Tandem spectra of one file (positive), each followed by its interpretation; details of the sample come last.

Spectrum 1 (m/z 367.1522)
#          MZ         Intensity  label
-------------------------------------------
1          367.1499   100        precursor
2          349.1387   61
3          350.1266   42         C17H20NO7+
4          335.1253   41         C16H19N2O6+
5          317.1169   37         C16H17N2O5+
6          321.1406   33
7          304.1203   31         C16H18NO5+
8          322.1306   29         C16H20NO6+
9          303.1259   25
10         215.1073   24         C14H15O2+
11         109.0657   24         C7H9O+
12         243.1034   23         C15H15O3+
13         274.1092   23         C15H16NO4+
14         349.1778   21
15         138.0557   21         C7H8NO2+
16         231.1036   20         C14H15O3+
17         289.1173   20         C12H19NO7+•
18         332.1156   20         C17H18NO6+
19         187.1128   19         C13H15O+
20         145.1021   19         C11H13+
21         173.0969   19         C12H13O+
22         331.1227   19
23         276.1253   19         C15H18NO4+
24         290.1043   19         C15H16NO5+
25         161.0972   18         C11H13O+
26         124.0765   18         C7H10NO+
27         119.0865   18         C9H11+
28         350.1620   18
Identity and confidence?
Tentative composition C17H23N2O7+. This scan alone may not settle the call. RT = 4.3 min

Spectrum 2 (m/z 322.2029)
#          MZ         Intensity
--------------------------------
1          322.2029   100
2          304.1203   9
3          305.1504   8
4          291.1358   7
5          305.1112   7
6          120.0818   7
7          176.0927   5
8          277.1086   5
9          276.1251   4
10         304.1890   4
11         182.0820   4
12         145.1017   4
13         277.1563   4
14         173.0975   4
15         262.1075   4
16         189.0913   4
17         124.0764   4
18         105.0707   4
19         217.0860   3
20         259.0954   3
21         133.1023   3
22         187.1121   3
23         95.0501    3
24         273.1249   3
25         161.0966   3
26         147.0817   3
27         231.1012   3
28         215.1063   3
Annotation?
Tentative composition C18H28NO4+. RT = 4.3 min

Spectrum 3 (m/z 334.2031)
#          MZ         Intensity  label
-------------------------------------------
1          334.2030   100        precursor
2          303.1352   6
3          316.1927   6          C19H26NO3+
4          176.1443   4          C12H18N+
5          317.1492   2
6          317.1114   2
7          171.1173   2          C13H15+
8          316.1260   2
9          157.1020   1          C12H13+
10         136.0763   1          C8H10NO+
11         289.1143   1
12         201.0923   1          C13H13O2+
13         83.0503    1          C5H7O+
14         243.1391   1          C16H19O2+
15         243.1034   1
16         288.1266   1
17         227.1080   1
18         273.1168   1
19         203.1080   1          C13H15O2+
20         131.0866   1          C10H11+
21         173.0969   1          C12H13O+
22         229.0863   1
23         159.0815   1          C11H11O+
24         109.0659   1          C7H9O+
25         290.2137   1          C18H28NO2+
26         124.0762   1          C7H10NO+
27         107.0864   1          C8H11+
28         274.1132   1
What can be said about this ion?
Ion formula C19H28NO4+; adduct and structure open. RT = 4.3 min.
Chance of each structure for C19H27NO4 [M+H]+: 0.06 Drotebanol, COc1ccc2c(c1OC)C13CCN(C)C(C2)C1(O)CCC(O)C3; 0.04 CC12CCC3C(CCC(=NO)C3(C)C)C1CC(C1=CCOC1=O)O2; 0.03 CC12CCC3C(C(O)CC4CC(=O)C(=NO)CC43C)C1CCC2=O; 0.87 not listed

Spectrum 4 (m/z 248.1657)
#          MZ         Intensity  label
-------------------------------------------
1          248.1661   100        precursor
2          230.1184   9
3          231.1505   6
4          147.1175   5          C11H15+
5          203.1056   5
6          202.1233   4          C13H16NO+
7          202.0863   4
8          188.1065   4
9          161.0965   4          C11H13O+
10         189.0905   4
11         175.0755   3          C11H11O2+
12         131.0862   3          C10H11+
13         231.1199   3
14         162.0917   3          C10H12NO+
15         230.1537   3
16         175.1119   3          C12H15O+
17         204.1021   3          C12H14NO2+
18         119.0863   3          C9H11+
19         157.1020   3          C12H13+
20         159.0814   2          C11H11O+
21         145.1018   2          C11H13+
22         133.1018   2
23         147.0814   2          C10H11O+
24         105.0707   2          C8H9+
25         203.0689   2
26         129.0705   2          C10H9+
27         159.1179   2          C12H15+
28         143.0863   2          C11H11+
What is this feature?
Ion formula C15H22NO2+; adduct and structure open. RT = 4.4 min

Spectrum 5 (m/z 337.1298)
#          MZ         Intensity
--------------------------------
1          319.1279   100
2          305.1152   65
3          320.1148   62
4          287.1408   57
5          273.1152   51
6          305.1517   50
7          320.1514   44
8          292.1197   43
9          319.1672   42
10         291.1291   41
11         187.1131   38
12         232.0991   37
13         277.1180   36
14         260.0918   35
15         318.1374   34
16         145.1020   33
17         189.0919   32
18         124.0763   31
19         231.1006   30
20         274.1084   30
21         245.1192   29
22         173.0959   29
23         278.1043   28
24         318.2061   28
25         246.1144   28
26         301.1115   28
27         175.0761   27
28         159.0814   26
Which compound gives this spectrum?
Precursor loses CH2O2 + H2O to 273.1152, C6H10O5 to 175.0761. Small ions: 145.1020 C11H13+. RT = 4.4 min

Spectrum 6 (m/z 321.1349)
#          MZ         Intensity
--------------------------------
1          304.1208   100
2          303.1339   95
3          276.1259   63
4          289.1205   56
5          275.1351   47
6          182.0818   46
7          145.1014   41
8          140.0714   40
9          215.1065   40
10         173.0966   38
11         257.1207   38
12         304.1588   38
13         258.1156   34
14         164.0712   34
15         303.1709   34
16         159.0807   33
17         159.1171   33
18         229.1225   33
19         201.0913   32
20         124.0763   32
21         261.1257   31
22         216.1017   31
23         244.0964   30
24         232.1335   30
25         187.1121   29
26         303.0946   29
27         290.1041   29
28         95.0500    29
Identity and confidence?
C17H21O6+; most likely C17H20O6 as [M+H]+. No structure assigned. RT = 4.4 min

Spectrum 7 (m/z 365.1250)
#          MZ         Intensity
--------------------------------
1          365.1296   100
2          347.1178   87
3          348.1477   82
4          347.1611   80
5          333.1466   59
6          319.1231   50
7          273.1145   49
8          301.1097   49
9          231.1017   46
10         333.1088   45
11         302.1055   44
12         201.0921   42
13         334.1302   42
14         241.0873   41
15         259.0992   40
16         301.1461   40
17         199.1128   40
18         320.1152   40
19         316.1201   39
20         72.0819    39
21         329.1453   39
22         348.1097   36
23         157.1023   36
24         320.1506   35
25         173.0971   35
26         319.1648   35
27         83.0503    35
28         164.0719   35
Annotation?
Probably not a sample metabolite as such: calcium adduct ion, CaC15H26O6Na+. RT = 4.4 min

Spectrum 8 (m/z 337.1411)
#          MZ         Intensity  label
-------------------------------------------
1          337.1382   100        precursor
2          318.2081   48
3          319.1259   38
4          320.1146   30         C16H18NO6+
5          291.1287   30
6          305.1142   23         C15H17N2O5+
7          320.1511   21
8          319.1658   18
9          305.1502   18
10         173.0969   17         C12H13O+
11         203.1077   17         C13H15O2+
12         292.1199   16         C15H18NO5+
13         159.1175   16         C12H15+
14         318.1362   16
15         319.2104   16
16         227.1075   16         C15H15O2+
17         246.1149   15         C14H16NO3+
18         164.0717   15         C9H10NO2+
19         245.1198   15         C15H17O3+
20         229.1235   13         C15H17O2+
21         135.0812   13
22         248.1294   13         C14H18NO3+
23         159.0813   13         C11H11O+
24         163.0759   13         C10H11O2+
25         277.1151   13
26         121.0655   12         C8H9O+
27         273.1151   12
28         189.0919   12         C12H13O2+
Identity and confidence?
Tentative composition C16H21N2O6+. This scan alone may not settle the call. RT = 4.5 min

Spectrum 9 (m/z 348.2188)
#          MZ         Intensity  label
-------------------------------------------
1          348.2190   100        precursor
2          331.1658   5
3          331.1267   4
4          330.1426   4
5          303.1288   4
6          285.1158   3
7          289.1527   3
8          124.1130   3          C8H14N+
9          109.0656   3          C7H9O+
10         317.1126   3
11         215.1083   2          C14H15O2+
12         317.1442   2
13         149.0606   2          C9H9O2+
14         289.1150   2
15         83.0502    2          C5H7O+
16         157.1020   2          C12H13+
17         187.1131   2          C13H15O+
18         185.0968   2          C13H13O+
19         199.1133   2          C14H15O+
20         316.1934   2          C19H26NO3+
21         257.1221   2
22         241.1243   2
23         243.1034   2
24         169.1021   2          C13H13+
25         169.0868   2          C9H13O3+
26         123.0814   2
27         119.0866   2          C9H11+
28         171.1179   2          C13H15+
What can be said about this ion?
Tentative composition C20H30NO4+. RT = 4.5 min

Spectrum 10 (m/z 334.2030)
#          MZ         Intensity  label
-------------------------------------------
1          334.2029   100        precursor
2          303.1354   15
3          317.1481   6
4          317.1095   5
5          173.0965   5          C12H13O+
6          316.1624   5
7          316.1245   5
8          289.1461   5          C17H21O4+
9          289.1187   4
10         201.0919   4          C13H13O2+
11         215.1081   4          C14H15O2+
12         157.1019   4          C12H13+
13         199.1121   4          C14H15O+
14         275.1377   4
15         159.0819   4          C11H11O+
16         227.1079   4
17         171.1178   4          C13H15+
18         109.0658   4          C7H9O+
19         215.1286   4          C11H19O4+
20         229.1237   4          C15H17O2+
21         229.0876   4
22         243.1039   3
23         288.1275   3
24         119.0866   3          C9H11+
25         211.1126   3
26         175.0768   3          C11H11O2+
27         107.0865   3          C8H11+
28         111.0451   3          C6H7O2+
What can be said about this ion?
Tentative composition C19H28NO4+. RT = 4.5 min

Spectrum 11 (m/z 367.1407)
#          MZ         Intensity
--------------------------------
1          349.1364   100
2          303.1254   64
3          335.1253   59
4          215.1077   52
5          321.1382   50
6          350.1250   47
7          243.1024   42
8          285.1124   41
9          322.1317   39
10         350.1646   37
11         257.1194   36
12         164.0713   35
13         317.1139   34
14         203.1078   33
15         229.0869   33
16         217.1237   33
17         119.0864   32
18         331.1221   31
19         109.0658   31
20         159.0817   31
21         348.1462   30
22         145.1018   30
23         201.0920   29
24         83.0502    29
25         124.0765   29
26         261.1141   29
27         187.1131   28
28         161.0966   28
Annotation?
Precursor loses CH2O2 + H2O to 303.1254. Small ions: 145.1018 C11H13+, 124.0765 C7H10NO+, 119.0864 C9H11+, 109.0658 C7H9O+, 83.0502 C5H7O+. RT = 4.6 min

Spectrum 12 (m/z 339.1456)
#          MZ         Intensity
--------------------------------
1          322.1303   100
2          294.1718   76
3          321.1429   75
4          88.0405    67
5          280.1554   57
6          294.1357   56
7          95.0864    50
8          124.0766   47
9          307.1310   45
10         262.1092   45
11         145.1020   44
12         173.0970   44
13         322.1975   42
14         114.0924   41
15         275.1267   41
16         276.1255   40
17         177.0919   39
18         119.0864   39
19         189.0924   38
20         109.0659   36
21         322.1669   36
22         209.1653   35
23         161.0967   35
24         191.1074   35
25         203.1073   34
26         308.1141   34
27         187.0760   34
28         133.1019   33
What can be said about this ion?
C17H23O7+; most likely C17H22O7 as [M+H]+. No structure assigned. RT = 4.6 min

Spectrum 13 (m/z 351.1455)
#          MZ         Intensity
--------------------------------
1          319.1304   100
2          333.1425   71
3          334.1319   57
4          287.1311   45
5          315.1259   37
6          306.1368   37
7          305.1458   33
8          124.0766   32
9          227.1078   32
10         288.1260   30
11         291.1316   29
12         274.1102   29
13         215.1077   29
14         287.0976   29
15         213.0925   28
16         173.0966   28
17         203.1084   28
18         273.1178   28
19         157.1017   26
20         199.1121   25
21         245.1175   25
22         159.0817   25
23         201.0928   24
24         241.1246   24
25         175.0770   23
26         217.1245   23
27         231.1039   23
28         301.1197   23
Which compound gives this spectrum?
Precursor loses 2 H2O to 315.1259. Small ions: 157.1017 C12H13+, 124.0766 C7H10NO+. RT = 4.7 min

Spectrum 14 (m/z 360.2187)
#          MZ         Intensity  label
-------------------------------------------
1          360.2190   100        precursor
2          273.1255   4
3          342.1401   4
4          343.1227   4
5          325.1293   4
6          164.0712   4          C9H10NO2+
7          343.1599   3
8          173.0975   3          C12H13O+
9          315.1293   3
10         121.0657   3          C8H9O+
11         183.1181   3          C14H15+
12         95.0503    3          C6H7O+
13         269.1195   3
14         241.1238   3          C16H17O2+
15         301.1170   3
16         253.1235   3
17         211.1133   3          C15H15O+
18         255.1048   3
19         109.0660   3          C7H9O+
20         329.1143   3
21         199.1126   3          C14H15O+
22         67.0553    3          C5H7+
23         125.0604   3          C7H9O2+
24         93.0709    3          C7H9+
25         83.0503    3          C5H7O+
26         107.0867   3          C8H11+
27         135.0811   3
28         197.0969   3          C14H13O+
What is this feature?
Tentative composition C21H30NO4+. This scan alone may not settle the call. RT = 4.7 min

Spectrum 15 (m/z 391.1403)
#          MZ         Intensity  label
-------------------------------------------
1          299.0666   100
2          373.1347   82
3          345.1359   80         C19H21O6+
4          149.0247   72         C8H5O3+
5          327.1250   72         C19H19O5+
6          374.1277   63
7          239.1083   60         C16H15O2+
8          373.1752   58
9          374.1667   54
10         83.0506    53         C5H7O+
11         253.1243   50         C17H17O2+
12         346.1332   49
13         95.0505    49         C6H7O+
14         285.1152   48         C17H17O4+
15         111.0454   48         C6H7O2+
16         331.1254   48
17         69.0348    48         C4H5O+
18         109.0662   46         C7H9O+
19         211.1132   45         C15H15O+
20         124.0771   44
21         225.1292   41         C16H17O+
22         217.0883   41         C13H13O3+
23         175.0771   41         C11H11O2+
24         123.0819   41
25         271.0731   40
26         299.1296   40         C18H19O4+
27         163.0764   40         C10H11O2+
28         177.0921   40         C11H13O2+
What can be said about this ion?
Ion formula C20H23O8+; adduct and structure open. RT = 4.7 min

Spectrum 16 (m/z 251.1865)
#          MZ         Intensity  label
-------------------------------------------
1          59.0503    100        C3H7O+
2          234.0780   15
3          117.0918   14         C6H13O2+
4          206.1183   14
5          234.1146   10
6          57.0347    6          C3H5O+
7          119.0863   6          C9H11+
8          233.0937   5
9          205.0851   5
10         234.1492   5
11         234.1858   4
12         177.0915   4
13         205.1215   4
14         163.0760   4
15         191.1061   4
16         81.0710    4
17         138.0919   4
18         107.0865   4
19         105.0709   4
20         121.1019   4
21         135.0810   4
22         192.1019   4
23         191.0694   3
24         149.0966   3
25         163.1123   3
26         145.1017   3
27         233.1198   3
28         147.0812   3
What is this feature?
Tentatively Tetrapropylene glycol, CC(O)COC(C)COC(C)COC(C)CO (C12H26O5, [M+H]+). RT = 4.7 min.
Chance of each structure for C12H26O5 [M+H]+: 0.51 Tetrapropylene glycol, CC(O)COC(C)COC(C)COC(C)CO; 0.07 CC(O)COC(C)COCC(C)OCC(C)O; 0.42 not listed

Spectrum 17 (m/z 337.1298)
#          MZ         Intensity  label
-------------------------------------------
1          319.1240   100
2          320.1146   89
3          273.1142   79         C16H17O4+
4          231.1014   79
5          320.1511   72
6          318.2064   69
7          291.1262   69
8          145.1023   61         C11H13+
9          319.1684   58
10         245.1175   57         C15H17O3+
11         274.1095   55
12         246.1130   54
13         292.1201   52
14         203.1069   52         C13H15O2+
15         131.0859   48         C10H11+
16         159.1180   47         C12H15+
17         93.0709    46         C7H9+
18         161.0969   46         C11H13O+
19         124.0763   46
20         213.0918   45         C14H13O2+
21         189.0918   45         C12H13O2+
22         173.0970   45         C12H13O+
23         177.0917   45         C11H13O2+
24         121.0657   44         C8H9O+
25         305.1141   44
26         157.1019   44         C12H13+
27         217.0872   43         C13H13O3+
28         187.0764   43         C12H11O2+
Identity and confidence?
Tentative composition C17H21O7+. RT = 4.7 min

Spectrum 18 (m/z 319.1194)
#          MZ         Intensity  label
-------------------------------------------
1          287.1398   100
2          301.1159   33
3          301.1512   27
4          185.0965   24         C13H13O+
5          173.0966   23         C12H13O+
6          302.1407   22
7          273.1158   22
8          157.1018   21         C12H13+
9          231.1018   21         C14H15O3+
10         227.1060   20
11         245.1285   20
12         199.1117   20
13         213.0907   19
14         171.1172   19         C13H15+
15         93.0709    17         C7H9+
16         302.1053   16
17         119.0862   16         C9H11+
18         215.1070   16         C14H15O2+
19         273.1519   16
20         171.0812   16         C12H11O+
21         274.1093   16
22         259.0998   15
23         159.1171   15         C12H15+
24         213.1264   15
25         143.0862   15         C11H11+
26         121.1020   15
27         95.0501    15         C6H7O+
28         145.1018   15         C11H13+
Which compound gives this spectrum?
Tentative composition C17H19O6+. RT = 4.8 min

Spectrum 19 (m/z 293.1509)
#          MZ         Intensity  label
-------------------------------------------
1          293.1507   100        precursor
2          248.1289   31         C14H18NO3+
3          275.1388   25
4          276.1247   24         C15H18NO4+
5          234.1128   16         C13H16NO3+
6          99.0450    15         C5H7O2+
7          173.0971   15         C12H13O+
8          124.0766   14         C7H10NO+
9          261.1248   13         C14H17N2O3+
10         275.1013   12
11         187.1122   12         C13H15O+
12         247.1375   12
13         188.1071   12
14         276.0897   12
15         187.0761   12         C12H11O2+
16         161.0968   12         C11H13O+
17         119.0864   12         C9H11+
18         247.0950   11
19         159.0814   11         C11H11O+
20         159.1175   11         C12H15+
21         133.1019   11
22         105.0709   11         C8H9+
23         177.0912   11         C11H13O2+
24         145.1017   10         C11H13+
25         204.1394   10         C13H18NO+
26         230.1186   10         C14H16NO2+
27         262.1087   10         C14H16NO4+
28         205.1217   10
Annotation?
Tentative composition C15H21N2O4+. RT = 4.9 min

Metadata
Listed for the study as a whole: Synechococcus, environmental samples
Acquired on: Q Exactive
Sample: method: Pos mode, MS2
Title: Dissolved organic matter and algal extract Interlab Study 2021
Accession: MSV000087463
